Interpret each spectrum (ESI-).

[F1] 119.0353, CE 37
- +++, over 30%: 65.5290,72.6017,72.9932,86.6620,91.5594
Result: Ion formula C4H7O4-; adduct and structure open. This scan alone may not settle the call. Some main peaks are unassigned, so the spectrum may be mixed. tR 20.4 min.

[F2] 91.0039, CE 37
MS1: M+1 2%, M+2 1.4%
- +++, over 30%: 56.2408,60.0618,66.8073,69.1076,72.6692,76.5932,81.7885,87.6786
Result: Tentative composition C2H3O4-. This scan alone may not settle the call. Some main peaks are unassigned, so the spectrum may be mixed. tR 20.5 min.

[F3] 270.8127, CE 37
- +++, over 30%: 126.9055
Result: Likely inorganic or metal-containing ion. Confidence 0.65. tR 20.4 min.

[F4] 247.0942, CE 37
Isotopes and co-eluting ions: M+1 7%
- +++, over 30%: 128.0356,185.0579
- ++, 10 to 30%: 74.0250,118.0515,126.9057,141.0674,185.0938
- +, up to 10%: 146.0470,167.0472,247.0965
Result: [M-H]- of C9H16N2O6; a weak lead is gamma-glutamylthreonine, CC(O)C(NC(=O)CCC(N)C(=O)O)C(=O)O or something close to it. Class: Carboxylic acids and derivatives. Confidence 0.51. tR 21.0 min.
Possible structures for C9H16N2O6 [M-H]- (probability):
gamma-glutamylthreonine, CC(O)C(NC(=O)CCC(N)C(=O)O)C(=O)O 0.42
Glu-Thr, CC(O)C(NC(=O)C(N)CCC(=O)O)C(=O)O 0.05
none of these 0.53
Assigned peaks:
74.0250: C2H4NO2- (C7H11NO4 lost)
118.0515: C4H8NO3- (C5H7NO3 lost)
128.0356: C5H6NO3- (C4H9NO3 lost)
141.0674: C6H9N2O2- (C3H6O4 lost)
146.0470: C5H8NO4- (C4H7NO2 lost)
167.0472: C7H7N2O3- (C2H8O3 lost)
185.0579: C7H9N2O4- (C2H6O2 lost)
185.0938: C8H13N2O3- (CH2O3 lost)
247.0965: C9H15N2O6- precursor

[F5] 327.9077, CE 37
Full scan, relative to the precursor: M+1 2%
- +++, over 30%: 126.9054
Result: Likely inorganic or metal-containing ion. Confidence 0.65. tR 21.0 min.

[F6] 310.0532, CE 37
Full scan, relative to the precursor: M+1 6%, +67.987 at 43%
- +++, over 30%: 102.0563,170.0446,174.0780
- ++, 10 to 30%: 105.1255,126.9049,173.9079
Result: Formula: undetermined. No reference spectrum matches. tR 20.6 min.

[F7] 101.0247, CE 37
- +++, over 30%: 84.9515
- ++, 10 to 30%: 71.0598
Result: Tentative composition C4H5O3-. The spectrum may be mixed. tR 20.7 min.

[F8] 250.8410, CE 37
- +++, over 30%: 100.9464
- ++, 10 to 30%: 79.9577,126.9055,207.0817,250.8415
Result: Likely inorganic or metal-containing ion. Confidence 0.80. tR 20.4 min.

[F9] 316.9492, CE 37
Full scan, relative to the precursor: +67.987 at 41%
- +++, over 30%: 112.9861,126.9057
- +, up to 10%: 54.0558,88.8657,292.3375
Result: Likely inorganic or metal-containing ion. Confidence 0.65. tR 20.9 min.

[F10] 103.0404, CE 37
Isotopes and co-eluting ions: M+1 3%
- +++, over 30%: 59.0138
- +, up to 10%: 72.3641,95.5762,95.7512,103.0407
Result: Ion formula C4H7O3-; adduct and structure open. This scan alone may not settle the call. Confidence 0.98. tR 20.4 min.
Assigned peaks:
59.0138: C2H3O2- (C2H4O lost)
103.0407: C4H7O3- precursor

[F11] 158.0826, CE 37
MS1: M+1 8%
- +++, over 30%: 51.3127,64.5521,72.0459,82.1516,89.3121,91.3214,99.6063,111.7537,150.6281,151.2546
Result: Ion formula C7H12NO3-; adduct and structure open. This scan alone may not settle the call. Some main peaks are unassigned, so the spectrum may be mixed. tR 20.6 min.

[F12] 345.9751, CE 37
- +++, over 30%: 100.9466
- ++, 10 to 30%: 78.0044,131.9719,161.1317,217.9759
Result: Likely inorganic or metal-containing ion. Confidence 0.65. tR 20.5 min.

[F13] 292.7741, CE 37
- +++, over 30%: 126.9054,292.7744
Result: Likely inorganic or metal-containing ion. Confidence 0.65. tR 20.7 min.

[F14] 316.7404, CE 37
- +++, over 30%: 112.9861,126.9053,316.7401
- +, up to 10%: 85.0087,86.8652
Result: Likely inorganic or metal-containing ion. Confidence 0.80. tR 20.5 min.

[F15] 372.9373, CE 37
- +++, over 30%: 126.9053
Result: Likely inorganic or metal-containing ion. Confidence 0.65. tR 20.3 min.

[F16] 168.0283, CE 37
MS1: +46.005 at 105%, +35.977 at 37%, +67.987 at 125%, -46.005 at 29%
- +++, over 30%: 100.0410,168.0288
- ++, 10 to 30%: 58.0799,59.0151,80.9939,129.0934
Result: Ion formula C5H7NNaO4-; adduct and structure open. This ion alone may not settle the call. tR 20.4 min.

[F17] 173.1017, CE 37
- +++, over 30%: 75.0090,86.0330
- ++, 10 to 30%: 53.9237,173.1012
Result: C8H14NO3-; most likely C8H15NO3 as [M-H]-. No structure assigned. The selected precursor is its M+1 isotope peak. Confidence 0.91. tR 20.8 min.

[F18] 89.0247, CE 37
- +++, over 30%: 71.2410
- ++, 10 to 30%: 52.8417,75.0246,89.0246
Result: Tentative composition C3H5O3-. This scan alone may not settle the call. Some main peaks are unassigned, so the spectrum may be mixed. tR 20.9 min.

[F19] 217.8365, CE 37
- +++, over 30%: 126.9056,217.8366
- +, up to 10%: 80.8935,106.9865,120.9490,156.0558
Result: Likely inorganic or metal-containing ion. Confidence 0.65. tR 20.9 min.

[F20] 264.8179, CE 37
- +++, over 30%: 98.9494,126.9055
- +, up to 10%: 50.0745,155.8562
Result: Likely inorganic or metal-containing ion. Confidence 0.65. tR 20.5 min.

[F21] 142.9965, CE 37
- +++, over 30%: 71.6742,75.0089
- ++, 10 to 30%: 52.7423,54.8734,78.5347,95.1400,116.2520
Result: Tentative composition C3H4NaO5-. This ion alone may not settle the call. Confidence 0.67. tR 20.7 min.
Assigned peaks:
75.0089: C2H3O3- (CHNaO2 lost)

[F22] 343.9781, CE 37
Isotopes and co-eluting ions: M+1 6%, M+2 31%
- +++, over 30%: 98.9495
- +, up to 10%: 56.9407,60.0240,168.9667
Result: Likely inorganic or metal-containing ion. Confidence 0.65. tR 20.7 min.

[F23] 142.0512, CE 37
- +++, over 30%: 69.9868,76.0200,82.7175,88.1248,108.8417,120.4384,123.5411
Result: Ion formula C6H8NO3-; adduct and structure open. Some main peaks are unassigned, so the spectrum may be mixed. tR 20.6 min.

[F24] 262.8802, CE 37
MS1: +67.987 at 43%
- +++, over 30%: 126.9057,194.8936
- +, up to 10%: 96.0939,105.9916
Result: Likely inorganic or metal-containing ion. Confidence 0.65. tR 20.5 min.

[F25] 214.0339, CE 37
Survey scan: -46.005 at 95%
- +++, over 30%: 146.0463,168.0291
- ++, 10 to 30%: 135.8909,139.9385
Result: Tentative composition C6H9NNaO6-. Class: Carboxylic acids and derivatives. This ion alone may not settle the call. Confidence 0.86. tR 20.4 min.
Assigned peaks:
146.0463: C5H8NO4- (CHNaO2 lost)
168.0291: C5H7NNaO4- (CH2O2 lost)

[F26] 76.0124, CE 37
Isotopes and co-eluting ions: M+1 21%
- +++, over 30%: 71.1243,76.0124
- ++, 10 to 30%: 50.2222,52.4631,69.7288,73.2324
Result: Ion formula C2H3O3-; adduct and structure open. The selected precursor is its M+1 isotope peak. tR 20.9 min.

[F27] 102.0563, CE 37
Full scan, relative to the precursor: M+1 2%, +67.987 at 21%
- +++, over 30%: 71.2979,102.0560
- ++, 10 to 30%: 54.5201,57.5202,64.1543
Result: Ion formula C4H8NO2-; adduct and structure open. This scan alone may not settle the call. Some main peaks are unassigned, so the spectrum may be mixed. tR 20.6 min.

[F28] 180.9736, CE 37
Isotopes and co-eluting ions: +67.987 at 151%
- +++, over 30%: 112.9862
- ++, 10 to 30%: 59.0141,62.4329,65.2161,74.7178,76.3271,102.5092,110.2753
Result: Reads as salt cluster ion (C3H3O6Na2-). Confidence 0.97. tR 20.4 min.

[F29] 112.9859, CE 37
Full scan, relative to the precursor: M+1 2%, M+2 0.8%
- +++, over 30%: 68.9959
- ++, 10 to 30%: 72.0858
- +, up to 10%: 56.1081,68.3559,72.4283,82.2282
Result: [M-H]- of C2HF3O2, probably Trifluoroacetic acid, O=C(O)C(F)(F)F. This scan alone may not settle the call. Confidence 0.74. tR 20.6 min.
Possible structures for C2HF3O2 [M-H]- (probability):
Trifluoroacetic acid, O=C(O)C(F)(F)F 0.74
none of these 0.26
Assigned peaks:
68.9959: CF3- (CO2 lost)

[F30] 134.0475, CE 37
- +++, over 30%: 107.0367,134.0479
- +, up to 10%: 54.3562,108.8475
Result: C5H4N5-; most likely C5H5N5 as [M-H]-. No structure assigned. This scan alone may not settle the call. Confidence 0.92. tR 20.7 min.
Possible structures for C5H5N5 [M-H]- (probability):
Adenine, Nc1nc[nH]c2ncnc1-2 0.43
none of these 0.57
Assigned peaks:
107.0367: C4H3N4- (HCN lost)
134.0479: C5H4N5- precursor

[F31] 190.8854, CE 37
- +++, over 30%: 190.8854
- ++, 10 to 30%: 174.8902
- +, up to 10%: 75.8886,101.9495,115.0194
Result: Likely inorganic or metal-containing ion. Confidence 0.65. tR 20.8 min.

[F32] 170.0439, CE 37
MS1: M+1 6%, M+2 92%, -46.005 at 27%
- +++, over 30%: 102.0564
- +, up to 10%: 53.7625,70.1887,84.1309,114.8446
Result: Ion formula C5H9NNaO4-; adduct and structure open. This ion alone may not settle the call. Confidence 0.90. tR 20.4 min.
Assigned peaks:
102.0564: C4H8NO2- (CHNaO2 lost)

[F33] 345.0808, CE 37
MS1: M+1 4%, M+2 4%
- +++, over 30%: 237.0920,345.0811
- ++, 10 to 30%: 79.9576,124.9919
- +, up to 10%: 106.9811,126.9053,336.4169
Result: [M-H]- of C10H22N2O7S2; a weak lead is O=S(=O)(O)CCOS(=O)(=O)CCN1CCN(CCO)CC1 or something close to it. Confidence 0.51. tR 20.4 min.
Possible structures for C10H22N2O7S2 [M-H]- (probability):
O=S(=O)(O)CCOS(=O)(=O)CCN1CCN(CCO)CC1 0.40
none of these 0.60
Assigned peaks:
106.9811: C2H3O3S-
124.9919: C2H5O4S-
237.0920: C8H17N2O4S- (C2H4O3S lost)
345.0811: C10H21N2O7S2- precursor

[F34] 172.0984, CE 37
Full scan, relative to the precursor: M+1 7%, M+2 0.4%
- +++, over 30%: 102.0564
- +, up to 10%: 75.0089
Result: C8H14NO3-; most likely C8H15NO3 as [M-H]-. No structure assigned. Class: Carboxylic acids and derivatives. Confidence 0.98. tR 20.9 min.
Assigned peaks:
102.0564: C4H8NO2- (C4H6O lost)

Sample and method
Sample origin: Mus musculus
Acquired on: Thermo Q Exactive Plus Orbitrap
Genotype: wild type
Time: 60 min after glutamine
Material: primary hepatocytes
Treatment: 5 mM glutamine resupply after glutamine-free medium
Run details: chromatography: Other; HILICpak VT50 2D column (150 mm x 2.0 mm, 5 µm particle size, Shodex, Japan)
Dataset: GLS2KO vs WT mouse hepatocytes
